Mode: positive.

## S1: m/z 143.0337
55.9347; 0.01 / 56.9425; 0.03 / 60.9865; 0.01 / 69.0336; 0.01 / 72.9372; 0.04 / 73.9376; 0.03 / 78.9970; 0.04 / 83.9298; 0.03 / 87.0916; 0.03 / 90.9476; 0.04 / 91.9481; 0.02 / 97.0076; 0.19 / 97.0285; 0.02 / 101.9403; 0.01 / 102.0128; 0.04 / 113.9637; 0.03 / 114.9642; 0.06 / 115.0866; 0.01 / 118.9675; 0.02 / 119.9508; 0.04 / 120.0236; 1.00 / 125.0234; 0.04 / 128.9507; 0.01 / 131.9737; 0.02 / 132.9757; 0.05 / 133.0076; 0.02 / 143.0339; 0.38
Tentative composition C6H7O4+. This scan alone may not settle the call. Some main peaks are unassigned, so the spectrum may be mixed. Retention time: 1.1 min.

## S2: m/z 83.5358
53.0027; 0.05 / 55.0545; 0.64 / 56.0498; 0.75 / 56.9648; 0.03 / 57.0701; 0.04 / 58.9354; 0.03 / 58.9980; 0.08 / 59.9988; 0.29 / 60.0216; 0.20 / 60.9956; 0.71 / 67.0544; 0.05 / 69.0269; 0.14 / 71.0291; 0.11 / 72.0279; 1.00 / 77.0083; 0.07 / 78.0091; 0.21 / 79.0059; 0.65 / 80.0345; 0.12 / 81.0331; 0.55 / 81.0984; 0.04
Not annotated. Retention time: 1.2 min.

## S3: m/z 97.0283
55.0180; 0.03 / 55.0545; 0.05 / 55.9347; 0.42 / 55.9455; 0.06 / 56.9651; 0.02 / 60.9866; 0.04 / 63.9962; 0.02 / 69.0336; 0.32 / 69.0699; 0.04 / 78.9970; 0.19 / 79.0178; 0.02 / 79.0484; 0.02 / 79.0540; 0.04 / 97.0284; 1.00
Tentative composition C5H5O2+. Retention time: 1.1 min.

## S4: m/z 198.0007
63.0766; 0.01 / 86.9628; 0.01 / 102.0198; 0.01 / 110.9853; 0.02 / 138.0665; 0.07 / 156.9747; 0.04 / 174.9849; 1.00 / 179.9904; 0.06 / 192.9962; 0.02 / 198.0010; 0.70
Reads as inorganic or metal-containing ion. Retention time: 1.1 min.

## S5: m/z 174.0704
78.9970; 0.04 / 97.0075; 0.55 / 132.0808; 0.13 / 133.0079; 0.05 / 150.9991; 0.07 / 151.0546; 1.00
No confident match or formula. Retention time: 1.2 min.

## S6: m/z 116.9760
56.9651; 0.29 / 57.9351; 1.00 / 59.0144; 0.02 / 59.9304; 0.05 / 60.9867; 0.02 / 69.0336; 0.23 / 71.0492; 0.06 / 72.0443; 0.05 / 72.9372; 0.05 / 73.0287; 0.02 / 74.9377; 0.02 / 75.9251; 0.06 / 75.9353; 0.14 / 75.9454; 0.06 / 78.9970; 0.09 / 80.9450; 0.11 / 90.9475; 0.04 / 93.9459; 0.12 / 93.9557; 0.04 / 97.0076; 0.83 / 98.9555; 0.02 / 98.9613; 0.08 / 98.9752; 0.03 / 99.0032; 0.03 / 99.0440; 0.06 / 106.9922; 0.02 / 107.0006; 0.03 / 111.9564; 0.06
Not annotated. Retention time: 1.2 min.

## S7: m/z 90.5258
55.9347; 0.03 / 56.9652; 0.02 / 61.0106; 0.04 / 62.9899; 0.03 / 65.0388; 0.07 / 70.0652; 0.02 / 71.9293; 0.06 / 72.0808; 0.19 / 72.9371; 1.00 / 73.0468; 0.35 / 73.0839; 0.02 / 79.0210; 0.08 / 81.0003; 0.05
No annotation. Retention time: 1.2 min.

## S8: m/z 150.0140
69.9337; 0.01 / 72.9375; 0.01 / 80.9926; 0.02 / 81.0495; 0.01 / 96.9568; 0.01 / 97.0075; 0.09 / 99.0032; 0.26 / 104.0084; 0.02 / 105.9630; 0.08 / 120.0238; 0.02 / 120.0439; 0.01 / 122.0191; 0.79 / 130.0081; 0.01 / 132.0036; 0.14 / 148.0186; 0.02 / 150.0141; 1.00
Neutral losses: H2O to 132.0036, CO to 122.0191. Retention time: 1.2 min.

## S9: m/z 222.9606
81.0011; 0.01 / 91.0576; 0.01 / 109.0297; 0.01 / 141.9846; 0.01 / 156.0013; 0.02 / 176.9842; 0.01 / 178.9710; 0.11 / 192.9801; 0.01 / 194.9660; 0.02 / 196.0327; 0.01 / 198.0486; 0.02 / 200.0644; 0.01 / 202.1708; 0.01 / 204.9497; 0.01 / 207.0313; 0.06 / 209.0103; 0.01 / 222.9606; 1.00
Neutral losses: CO to 194.9660, CO2 to 178.9710. Retention time: 1.2 min.

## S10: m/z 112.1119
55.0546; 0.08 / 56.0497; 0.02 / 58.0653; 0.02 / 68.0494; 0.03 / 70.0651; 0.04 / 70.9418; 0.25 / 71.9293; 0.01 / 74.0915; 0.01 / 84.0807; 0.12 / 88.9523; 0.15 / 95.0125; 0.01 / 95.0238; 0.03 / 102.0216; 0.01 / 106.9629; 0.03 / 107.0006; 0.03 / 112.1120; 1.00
Composition C7H14N+; not identified further. Retention time: 1.1 min.

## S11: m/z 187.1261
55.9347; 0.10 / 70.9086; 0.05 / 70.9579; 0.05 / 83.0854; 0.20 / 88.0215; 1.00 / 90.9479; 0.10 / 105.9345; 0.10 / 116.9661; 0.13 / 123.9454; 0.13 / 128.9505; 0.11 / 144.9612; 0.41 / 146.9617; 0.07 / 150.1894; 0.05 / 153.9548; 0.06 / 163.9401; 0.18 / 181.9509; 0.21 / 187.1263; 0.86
Tentative composition C9H19N2S+. This scan alone may not settle the call. Retention time: 1.1 min.

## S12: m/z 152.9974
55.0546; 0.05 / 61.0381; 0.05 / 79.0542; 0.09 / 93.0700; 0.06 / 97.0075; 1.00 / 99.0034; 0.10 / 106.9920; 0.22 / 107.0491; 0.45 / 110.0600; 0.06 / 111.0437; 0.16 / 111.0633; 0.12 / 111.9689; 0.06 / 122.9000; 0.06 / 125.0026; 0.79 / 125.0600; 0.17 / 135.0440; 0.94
Reads as metal adduct ion. This scan alone may not settle the call. Retention time: 1.2 min.

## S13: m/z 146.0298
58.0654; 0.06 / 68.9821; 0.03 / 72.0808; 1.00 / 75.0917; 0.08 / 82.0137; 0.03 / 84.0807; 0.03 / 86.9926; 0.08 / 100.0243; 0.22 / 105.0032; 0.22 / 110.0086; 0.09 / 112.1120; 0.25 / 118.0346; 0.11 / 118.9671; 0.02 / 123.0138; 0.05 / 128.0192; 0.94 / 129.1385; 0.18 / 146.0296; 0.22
Reads as magnesium adduct ion (MgC3H8NO4+). Retention time: 1.2 min.

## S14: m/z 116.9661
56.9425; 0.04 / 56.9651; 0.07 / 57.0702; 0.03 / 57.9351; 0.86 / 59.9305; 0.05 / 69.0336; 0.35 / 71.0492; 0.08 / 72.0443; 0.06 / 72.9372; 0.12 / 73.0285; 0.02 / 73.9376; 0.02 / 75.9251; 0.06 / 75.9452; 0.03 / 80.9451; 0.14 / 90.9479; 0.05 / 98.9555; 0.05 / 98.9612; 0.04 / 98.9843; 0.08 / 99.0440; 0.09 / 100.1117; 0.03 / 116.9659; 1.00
Reads as inorganic or metal-containing ion. Retention time: 1.1 min.

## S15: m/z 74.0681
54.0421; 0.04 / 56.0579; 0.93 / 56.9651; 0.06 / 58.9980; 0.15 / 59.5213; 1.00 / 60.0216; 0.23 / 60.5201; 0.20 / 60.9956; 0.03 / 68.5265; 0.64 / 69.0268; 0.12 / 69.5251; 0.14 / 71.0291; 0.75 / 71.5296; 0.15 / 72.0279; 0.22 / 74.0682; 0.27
Composition C4H9O+; not identified further. The selected precursor is its M+1 isotope peak. Retention time: 1.2 min.

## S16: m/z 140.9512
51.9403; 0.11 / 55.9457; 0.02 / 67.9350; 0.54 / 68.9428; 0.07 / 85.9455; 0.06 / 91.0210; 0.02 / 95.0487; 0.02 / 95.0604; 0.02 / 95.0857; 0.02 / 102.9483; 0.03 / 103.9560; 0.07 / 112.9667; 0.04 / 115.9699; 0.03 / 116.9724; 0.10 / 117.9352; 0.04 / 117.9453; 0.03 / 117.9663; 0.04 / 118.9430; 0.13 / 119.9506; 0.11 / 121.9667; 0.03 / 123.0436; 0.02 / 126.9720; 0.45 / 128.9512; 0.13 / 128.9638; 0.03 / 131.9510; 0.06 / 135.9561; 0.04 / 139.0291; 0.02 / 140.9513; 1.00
Reads as inorganic or metal-containing ion. Retention time: 1.2 min.

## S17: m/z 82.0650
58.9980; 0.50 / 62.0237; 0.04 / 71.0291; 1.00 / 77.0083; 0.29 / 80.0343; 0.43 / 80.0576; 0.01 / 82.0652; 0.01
Composition C5H8N+; not identified further. Another ion of the same compound would help confirm this. Some main peaks are unassigned, so the spectrum may be mixed. Retention time: 1.2 min.

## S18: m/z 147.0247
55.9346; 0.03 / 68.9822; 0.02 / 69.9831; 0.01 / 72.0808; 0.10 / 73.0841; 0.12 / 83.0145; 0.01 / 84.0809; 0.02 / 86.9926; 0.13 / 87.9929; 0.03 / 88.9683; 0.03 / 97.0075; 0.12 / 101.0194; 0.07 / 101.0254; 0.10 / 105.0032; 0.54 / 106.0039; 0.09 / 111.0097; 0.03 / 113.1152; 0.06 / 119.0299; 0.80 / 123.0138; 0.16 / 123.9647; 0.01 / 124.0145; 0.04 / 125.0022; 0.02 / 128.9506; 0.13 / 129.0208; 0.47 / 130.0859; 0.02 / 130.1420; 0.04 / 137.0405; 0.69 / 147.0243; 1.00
Neutral losses: CO to 119.0299. Retention time: 1.2 min.

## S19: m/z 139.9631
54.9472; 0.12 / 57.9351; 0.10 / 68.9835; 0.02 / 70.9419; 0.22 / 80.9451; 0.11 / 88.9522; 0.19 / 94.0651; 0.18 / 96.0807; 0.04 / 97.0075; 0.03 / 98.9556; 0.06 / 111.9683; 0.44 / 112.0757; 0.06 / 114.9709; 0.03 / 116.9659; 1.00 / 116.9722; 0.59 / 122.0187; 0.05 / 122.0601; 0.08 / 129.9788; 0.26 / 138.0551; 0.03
Reads as inorganic or metal-containing ion. Retention time: 1.2 min.

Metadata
Organism or sample type: Homo sapiens
Preparation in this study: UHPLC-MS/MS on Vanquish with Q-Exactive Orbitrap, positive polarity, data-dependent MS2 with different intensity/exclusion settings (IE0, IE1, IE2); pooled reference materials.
Material: vaginal fluid
Method: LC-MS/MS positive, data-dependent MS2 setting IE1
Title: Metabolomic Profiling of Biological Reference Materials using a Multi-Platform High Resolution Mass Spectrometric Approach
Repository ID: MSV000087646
